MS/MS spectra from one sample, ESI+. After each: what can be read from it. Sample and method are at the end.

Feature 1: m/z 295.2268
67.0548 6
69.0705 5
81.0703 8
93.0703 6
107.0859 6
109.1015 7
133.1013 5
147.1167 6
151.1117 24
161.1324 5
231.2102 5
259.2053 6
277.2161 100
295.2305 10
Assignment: Likely the lipid FA 18:3;O (C18H30O3, [M+H]+). RT 15.8 min.
Annotated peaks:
  277.2161 C18H29O2+
  259.2053 C18H27O+
  231.2102 C17H27+
  161.1324 C12H17+
  151.1117 C10H15O+
  147.1167 C11H15+
  133.1013 C10H13+
  109.1015 C8H13+
  107.0859 C8H11+
  93.0703 C7H9+
  81.0703 C6H9+
  69.0705 C5H9+
  67.0548 C5H7+

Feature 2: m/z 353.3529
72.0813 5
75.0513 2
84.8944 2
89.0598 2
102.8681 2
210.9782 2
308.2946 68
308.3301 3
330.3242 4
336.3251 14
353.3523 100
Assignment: Ion C22H45N2O+, likely [M+H]+ of C22H44N2O; structure open. RT 15.8 min.
Annotated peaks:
  353.3523 C22H45N2O+ precursor
  308.2946 C20H38NO+
  72.0813 C4H10N+
Possible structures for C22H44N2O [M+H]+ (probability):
  N-[2-(dimethylamino)ethyl]octadec-9-enamide, CCCCCCCCC=CCCCCCCCC(=O)NCCN(C)C 10%
  other 90%

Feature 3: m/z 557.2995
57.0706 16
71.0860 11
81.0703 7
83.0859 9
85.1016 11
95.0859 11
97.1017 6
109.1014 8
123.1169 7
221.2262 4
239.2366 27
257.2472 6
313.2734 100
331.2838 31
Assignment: Likely the lipid SQMG 16:0 (C25H48O11S, [M+H]+). RT 15.5 min.
Annotated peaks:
  331.2838 C19H39O4+
  313.2734 C19H37O3+
  257.2472 C16H33O2+
  239.2366 C16H31O+
  123.1169 C9H15+
  109.1014 C8H13+
  97.1017 C7H13+
  95.0859 C7H11+
  85.1016 C6H13+
  83.0859 C6H11+
  81.0703 C6H9+
  71.0860 C5H11+
  57.0706 C4H9+

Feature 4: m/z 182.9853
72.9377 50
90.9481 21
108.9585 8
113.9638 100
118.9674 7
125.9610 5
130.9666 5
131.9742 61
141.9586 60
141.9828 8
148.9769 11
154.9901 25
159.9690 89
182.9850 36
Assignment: Likely inorganic or metal-containing ion. RT 15.8 min.

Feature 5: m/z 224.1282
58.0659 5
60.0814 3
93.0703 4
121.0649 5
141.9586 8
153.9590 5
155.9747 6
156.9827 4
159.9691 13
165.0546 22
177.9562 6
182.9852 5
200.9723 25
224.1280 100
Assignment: Best ion formula, uncertain: C12H18NO3+. RT 15.8 min.

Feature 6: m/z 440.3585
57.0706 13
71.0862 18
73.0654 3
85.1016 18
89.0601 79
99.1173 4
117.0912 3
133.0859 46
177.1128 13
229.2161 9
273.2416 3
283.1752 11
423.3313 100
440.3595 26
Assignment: Tentatively CCCCCCCCCCOCCOCCOCCOCCOCCOCCO or a related isomer (C22H46O7, [M+NH4]+). RT 15.8 min.
Annotated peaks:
  440.3595 C22H50NO7+ precursor
  423.3313 C22H47O7+
  283.1752 C12H27O7+
  229.2161 C14H29O2+
  177.1128 C8H17O4+
  133.0859 C6H13O3+
  99.1173 C7H15+
  89.0601 C4H9O2+
  85.1016 C6H13+
  71.0862 C5H11+
  57.0706 C4H9+
Possible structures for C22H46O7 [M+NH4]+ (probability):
  CCCCCCCCCCOCCOCCOCCOCCOCCOCCO 63%
  CC(C)CCCCCCCOCCOCCOCCOCCOCCOCCO 6%
  other 31%

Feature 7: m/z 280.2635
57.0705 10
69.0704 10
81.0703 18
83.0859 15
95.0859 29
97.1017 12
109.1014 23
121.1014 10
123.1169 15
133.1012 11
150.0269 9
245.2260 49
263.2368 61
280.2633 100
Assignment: Likely the lipid FA 18:2 amide (C18H33NO, [M+H]+). RT 15.8 min.
Annotated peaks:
  280.2633 C18H34NO+ precursor
  263.2368 C18H31O+
  245.2260 C18H29+
  133.1012 C10H13+
  123.1169 C9H15+
  121.1014 C9H13+
  109.1014 C8H13+
  97.1017 C7H13+
  95.0859 C7H11+
  83.0859 C6H11+
  81.0703 C6H9+
  69.0704 C5H9+
  57.0705 C4H9+

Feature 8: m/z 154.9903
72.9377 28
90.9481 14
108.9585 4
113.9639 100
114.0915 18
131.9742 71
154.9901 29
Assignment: Likely inorganic or metal-containing ion. RT 16.7 min.

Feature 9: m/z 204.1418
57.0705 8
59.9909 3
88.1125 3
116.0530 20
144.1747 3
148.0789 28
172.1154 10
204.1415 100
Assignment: Tentatively O-methyl N,N-dibutylcarbamothioate, CCCCN(CCCC)C(=S)OC (C10H21NOS, [M+H]+). RT 16.4 min.
Annotated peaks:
  204.1415 C10H22NOS+ precursor
  172.1154 C9H18NS+
  148.0789 C6H14NOS+
  144.1747 C9H22N+
  116.0530 C5H10NS+
  88.1125 C5H14N+
  59.9909 CH2NS+
  57.0705 C4H9+
Possible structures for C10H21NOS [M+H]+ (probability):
  O-methyl N,N-dibutylcarbamothioate, CCCCN(CCCC)C(=S)OC 69%
  other 31%

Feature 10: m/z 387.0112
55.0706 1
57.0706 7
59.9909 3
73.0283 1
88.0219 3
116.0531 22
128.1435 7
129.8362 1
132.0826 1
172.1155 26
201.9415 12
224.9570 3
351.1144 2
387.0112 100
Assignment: Small ions: 128.1435 C8H18N+, 73.0283 C3H5O2+. Formula: undetermined. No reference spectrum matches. RT 16.7 min.

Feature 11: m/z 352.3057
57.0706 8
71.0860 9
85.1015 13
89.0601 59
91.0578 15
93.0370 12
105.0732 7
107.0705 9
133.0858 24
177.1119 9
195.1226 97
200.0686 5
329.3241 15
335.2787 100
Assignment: Tentatively 2-[2-[2-(2-decoxyethoxy)ethoxy]ethoxy]ethanol, CCCCCCCCCCOCCOCCOCCOCCO or a related isomer (C18H38O5, [M+NH4]+). RT 15.7 min.
Annotated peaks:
  335.2787 C18H39O5+
  195.1226 C8H19O5+
  107.0705 C4H11O3+
  85.1015 C6H13+
  71.0860 C5H11+
  57.0706 C4H9+
Possible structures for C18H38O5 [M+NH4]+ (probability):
  2-[2-[2-(2-decoxyethoxy)ethoxy]ethoxy]ethanol, CCCCCCCCCCOCCOCCOCCOCCO 63%
  2-[2-[2-[2-(8-methylnonoxy)ethoxy]ethoxy]ethoxy]ethanol, CC(C)CCCCCCCOCCOCCOCCOCCO 3%
  other 34%

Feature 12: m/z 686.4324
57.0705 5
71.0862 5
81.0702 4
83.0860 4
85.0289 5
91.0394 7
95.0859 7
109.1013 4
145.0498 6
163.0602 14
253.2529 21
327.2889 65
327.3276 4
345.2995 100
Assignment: Best ion formula, uncertain: C32H64NO14+. RT 16.6 min.
Annotated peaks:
  345.2995 C20H41O4+
  327.2889 C20H39O3+
  253.2529 C17H33O+
  163.0602 C6H11O5+
  145.0498 C6H9O4+
  109.1013 C8H13+
  95.0859 C7H11+
  91.0394 C3H7O3+
  85.0289 C4H5O2+
  71.0862 C5H11+
  57.0705 C4H9+

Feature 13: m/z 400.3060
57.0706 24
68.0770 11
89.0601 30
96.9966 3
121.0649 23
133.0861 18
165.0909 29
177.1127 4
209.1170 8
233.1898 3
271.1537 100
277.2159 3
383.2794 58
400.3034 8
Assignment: Tentatively Triton X-45(n=4), CC(C)(C)CC(C)(C)c1ccc(OCCOCCOCCOCCO)cc1 (C22H38O5, [M+NH4]+). RT 15.9 min.
Annotated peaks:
  400.3034 C22H42NO5+ precursor
  383.2794 C22H39O5+
  271.1537 C14H23O5+
  209.1170 C12H17O3+
  165.0909 C10H13O2+
  121.0649 C8H9O+
  57.0706 C4H9+
Possible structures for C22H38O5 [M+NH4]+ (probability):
  Triton X-45(n=4), CC(C)(C)CC(C)(C)c1ccc(OCCOCCOCCOCCO)cc1 69%
  CCCCCC(C)(C)c1ccc(OCCOCCOCCOCCO)cc1 3%
  other 28%

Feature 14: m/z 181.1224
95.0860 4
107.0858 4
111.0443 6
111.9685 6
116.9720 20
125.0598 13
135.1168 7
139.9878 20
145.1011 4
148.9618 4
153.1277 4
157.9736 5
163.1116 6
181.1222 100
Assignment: Ion C11H17O2+, likely [M+H]+ of C11H16O2; structure open. RT 16.1 min.

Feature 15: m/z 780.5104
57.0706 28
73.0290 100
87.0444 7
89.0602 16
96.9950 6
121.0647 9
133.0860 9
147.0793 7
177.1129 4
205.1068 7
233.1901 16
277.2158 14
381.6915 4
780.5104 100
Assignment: Ion C39H74NO14+, likely [M+NH4]+ of C39H70O14; structure open. RT 16.5 min.
Annotated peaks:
  780.5104 C39H74NO14+ precursor
  277.2158 C18H29O2+
  233.1901 C16H25O+
  205.1068 C9H17O5+
  133.0860 C6H13O3+
  121.0647 C8H9O+
  89.0602 C4H9O2+
  87.0444 C4H7O2+
  73.0290 C3H5O2+
  57.0706 C4H9+
Possible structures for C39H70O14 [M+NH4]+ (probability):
  CC(C)(C)CC(C)(C)c1ccc(OCCOCCOCCOCCOCCOCCOCCOCCOCCOCCOCCOCCOC=O)cc1 (in silico) 7%
  CCCCCCCCc1ccc(OCCOCCOCCOCCOCCOCCOCCOCCOCCOCCOCCOCCC(=O)O)cc1 6%
  CCCCCCCCc1ccc(OCCOCCOCCOCCOCCOCCOCCOCCOCCOCCOCCOCC(=O)OC)cc1 4%
  other 83%

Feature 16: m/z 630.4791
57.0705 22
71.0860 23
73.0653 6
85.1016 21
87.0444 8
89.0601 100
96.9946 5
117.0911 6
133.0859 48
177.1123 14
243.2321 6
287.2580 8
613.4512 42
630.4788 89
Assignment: Tentatively CCCCCCCCCCCOCCOCCOCCOCCOCCOCCOCCOCCOCCOCCO or a related isomer (C31H64O11, [M+NH4]+). RT 16.6 min.
Annotated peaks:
  630.4788 C31H68NO11+ precursor
  613.4512 C31H65O11+
  287.2580 C17H35O3+
  243.2321 C15H31O2+
  177.1123 C8H17O4+
  133.0859 C6H13O3+
  117.0911 C6H13O2+
  89.0601 C4H9O2+
  87.0444 C4H7O2+
  85.1016 C6H13+
  73.0653 C4H9O+
  71.0860 C5H11+
  57.0705 C4H9+
Possible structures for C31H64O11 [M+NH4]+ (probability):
  CCCCCCCCCCCOCCOCCOCCOCCOCCOCCOCCOCCOCCOCCO 59%
  other 41%

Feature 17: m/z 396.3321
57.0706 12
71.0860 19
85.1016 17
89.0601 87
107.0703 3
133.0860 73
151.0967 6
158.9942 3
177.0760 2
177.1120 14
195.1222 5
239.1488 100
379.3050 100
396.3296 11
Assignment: Tentatively 2-[2-[2-[2-(2-decoxyethoxy)ethoxy]ethoxy]ethoxy]ethanol, CCCCCCCCCCOCCOCCOCCOCCOCCO or a related isomer (C20H42O6, [M+NH4]+). Class: Organooxygen compounds. RT 15.7 min.
Annotated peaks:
  396.3296 C20H46NO6+ precursor
  379.3050 C20H43O6+
  239.1488 C10H23O6+
  195.1222 C8H19O5+
  177.1120 C8H17O4+
  151.0967 C6H15O4+
  133.0860 C6H13O3+
  89.0601 C4H9O2+
  85.1016 C6H13+
  71.0860 C5H11+
  57.0706 C4H9+
Possible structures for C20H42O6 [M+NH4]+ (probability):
  2-[2-[2-[2-(2-decoxyethoxy)ethoxy]ethoxy]ethoxy]ethanol, CCCCCCCCCCOCCOCCOCCOCCOCCO 57%
  CCCCC(C)CCCCOCCOCCOCCOCCOCCO 6%
  CCCCCC(CCC)COCCOCCOCCOCCOCCO 4%
  other 33%

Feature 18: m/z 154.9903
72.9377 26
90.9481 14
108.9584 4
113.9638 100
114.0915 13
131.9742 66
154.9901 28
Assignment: Likely inorganic or metal-containing ion. RT 16.1 min.

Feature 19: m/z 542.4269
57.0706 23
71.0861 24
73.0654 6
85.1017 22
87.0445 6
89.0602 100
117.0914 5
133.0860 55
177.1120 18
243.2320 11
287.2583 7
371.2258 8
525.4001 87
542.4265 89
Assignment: Tentatively CCCCCCCCCCCOCCOCCOCCOCCOCCOCCOCCOCCO or a related isomer (C27H56O9, [M+NH4]+). Class: Organooxygen compounds. RT 16.7 min.
Annotated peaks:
  542.4265 C27H60NO9+ precursor
  525.4001 C27H57O9+
  287.2583 C17H35O3+
  243.2320 C15H31O2+
  177.1120 C8H17O4+
  133.0860 C6H13O3+
  117.0914 C6H13O2+
  89.0602 C4H9O2+
  87.0445 C4H7O2+
  85.1017 C6H13+
  73.0654 C4H9O+
  71.0861 C5H11+
  57.0706 C4H9+
Possible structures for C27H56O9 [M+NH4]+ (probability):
  CCCCCCCCCCCOCCOCCOCCOCCOCCOCCOCCOCCO 58%
  other 42%

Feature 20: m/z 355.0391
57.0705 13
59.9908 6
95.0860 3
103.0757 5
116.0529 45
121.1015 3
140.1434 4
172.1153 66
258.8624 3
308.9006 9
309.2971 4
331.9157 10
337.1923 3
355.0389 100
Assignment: Small ions: 140.1434 C9H18N+, 103.0757 C5H11O2+. Formula: undetermined. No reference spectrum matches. RT 15.9 min.

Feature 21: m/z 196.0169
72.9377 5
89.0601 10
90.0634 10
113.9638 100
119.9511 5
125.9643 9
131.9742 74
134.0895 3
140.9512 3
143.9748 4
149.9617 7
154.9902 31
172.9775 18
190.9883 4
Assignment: Likely inorganic or metal-containing ion. RT 15.8 min.

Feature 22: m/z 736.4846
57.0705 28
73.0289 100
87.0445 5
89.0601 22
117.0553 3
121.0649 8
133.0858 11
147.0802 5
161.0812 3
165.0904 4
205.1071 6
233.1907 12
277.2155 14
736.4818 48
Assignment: Ion C37H70NO13+, likely [M+NH4]+ of C37H66O13; structure open. RT 16.6 min.
Annotated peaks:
  736.4818 C37H70NO13+ precursor
  277.2155 C18H29O2+
  233.1907 C16H25O+
  205.1071 C9H17O5+
  147.0802 C10H11O+
  133.0858 C6H13O3+
  121.0649 C8H9O+
  89.0601 C4H9O2+
  87.0445 C4H7O2+
  73.0289 C3H5O2+
  57.0705 C4H9+
Possible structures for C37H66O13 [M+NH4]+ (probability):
  CC(C)(C)CC(C)(C)c1ccc(OCCOCCOCCOCCOCCOCCOCCOCCOCCOCCOCCOC=O)cc1 (in silico) 13%
  CCCCCCCCc1ccc(OCCOCCOCCOCCOCCOCCOCCOCCOCCOCCOCC(=O)OC)cc1 3%
  other 84%

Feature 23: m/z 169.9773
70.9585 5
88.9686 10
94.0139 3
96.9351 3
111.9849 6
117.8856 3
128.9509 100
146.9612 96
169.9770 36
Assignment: Likely inorganic or metal-containing ion. RT 16.3 min.

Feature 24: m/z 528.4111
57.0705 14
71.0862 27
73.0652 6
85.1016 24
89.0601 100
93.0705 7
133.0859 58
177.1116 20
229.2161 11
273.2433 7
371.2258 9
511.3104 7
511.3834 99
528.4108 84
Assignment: Tentatively CCCCCCCCCCOCCOCCOCCOCCOCCOCCOCCOCCO or a related isomer (C26H54O9, [M+NH4]+). RT 15.7 min.
Annotated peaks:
  528.4108 C26H58NO9+ precursor
  511.3834 C26H55O9+
  273.2433 C16H33O3+
  229.2161 C14H29O2+
  177.1116 C8H17O4+
  133.0859 C6H13O3+
  93.0705 C7H9+
  89.0601 C4H9O2+
  85.1016 C6H13+
  73.0652 C4H9O+
  71.0862 C5H11+
  57.0705 C4H9+
Possible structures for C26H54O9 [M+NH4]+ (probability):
  CCCCCCCCCCOCCOCCOCCOCCOCCOCCOCCOCCO 58%
  CC(C)CCCCCCCOCCOCCOCCOCCOCCOCCOCCOCCO 4%
  other 38%

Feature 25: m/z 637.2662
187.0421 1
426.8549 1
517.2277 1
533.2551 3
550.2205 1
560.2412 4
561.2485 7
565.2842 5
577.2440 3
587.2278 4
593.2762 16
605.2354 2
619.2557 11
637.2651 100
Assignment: Ion C36H37N4O7+, likely [M+H]+ of C36H36N4O7; structure open. RT 15.7 min.
Annotated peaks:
  637.2651 C36H37N4O7+ precursor
  619.2557 C36H35N4O6+
  593.2762 C35H37N4O5+
  587.2278 C35H31N4O5+
  577.2440 C34H33N4O5+
  561.2485 C34H33N4O4+
  560.2412 C34H32N4O4+•
Possible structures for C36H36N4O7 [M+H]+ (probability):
  C=CC1=C(C)C2=NC1=CC1=NC(=CC3=NC4=C(C5=NC(=C2)C(C)C5CCC(=O)OC)C(O)(C(=O)OC)OC(=O)C4=C3C)C(CC)=C1C 14%
  other 86%

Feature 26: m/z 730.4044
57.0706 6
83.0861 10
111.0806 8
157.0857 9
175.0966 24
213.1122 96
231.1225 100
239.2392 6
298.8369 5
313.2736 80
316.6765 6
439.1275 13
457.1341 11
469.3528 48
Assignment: Tentatively the lipid SQDG 24:1;O2 (C33H60O14S, [M+NH4]+). RT 16.7 min.
Annotated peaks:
  469.3528 C27H49O6+
  313.2736 C19H37O3+
  231.1225 C11H19O5+
  213.1122 C11H17O4+
  175.0966 C8H15O4+
  157.0857 C8H13O3+
  111.0806 C7H11O+
  83.0861 C6H11+
  57.0706 C4H9+

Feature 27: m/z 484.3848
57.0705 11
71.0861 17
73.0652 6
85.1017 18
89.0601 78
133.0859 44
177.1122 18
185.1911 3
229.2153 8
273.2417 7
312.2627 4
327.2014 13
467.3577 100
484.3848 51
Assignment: Tentatively CCCCCCCCCCOCCOCCOCCOCCOCCOCCOCCO or a related isomer (C24H50O8, [M+NH4]+). RT 15.7 min.
Annotated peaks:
  484.3848 C24H54NO8+ precursor
  467.3577 C24H51O8+
  327.2014 C14H31O8+
  177.1122 C8H17O4+
  133.0859 C6H13O3+
  89.0601 C4H9O2+
  85.1017 C6H13+
  73.0652 C4H9O+
  71.0861 C5H11+
  57.0705 C4H9+
Possible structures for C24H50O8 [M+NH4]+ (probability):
  CCCCCCCCCCOCCOCCOCCOCCOCCOCCOCCO 66%
  other 34%

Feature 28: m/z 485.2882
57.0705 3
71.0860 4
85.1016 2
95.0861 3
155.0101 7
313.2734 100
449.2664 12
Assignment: Tentatively the lipid LPG 16:0 (C22H45O9P, [M+H]+). RT 16.2 min.
Annotated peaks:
  449.2664 C22H42O7P+
  313.2734 C19H37O3+
  155.0101 C3H8O5P+

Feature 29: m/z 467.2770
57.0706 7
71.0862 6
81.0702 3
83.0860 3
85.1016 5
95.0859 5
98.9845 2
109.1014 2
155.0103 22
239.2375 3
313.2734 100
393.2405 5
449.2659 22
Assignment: Best ion formula, uncertain: C22H44O8P+. RT 16.3 min.
Annotated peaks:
  449.2659 C22H42O7P+
  393.2405 C19H38O6P+
  313.2734 C19H37O3+
  155.0103 C3H8O5P+
  95.0859 C7H11+
  85.1016 C6H13+
  71.0862 C5H11+
  57.0706 C4H9+

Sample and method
Species: Solanum
Instrument: Q Exactive Plus
Preparation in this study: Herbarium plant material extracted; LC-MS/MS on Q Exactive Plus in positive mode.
Run details: material: herbarium plant specimen; method: positive mode, Q Exactive Plus
Project: RFA Herbarium Solanum samples 2018
Accession: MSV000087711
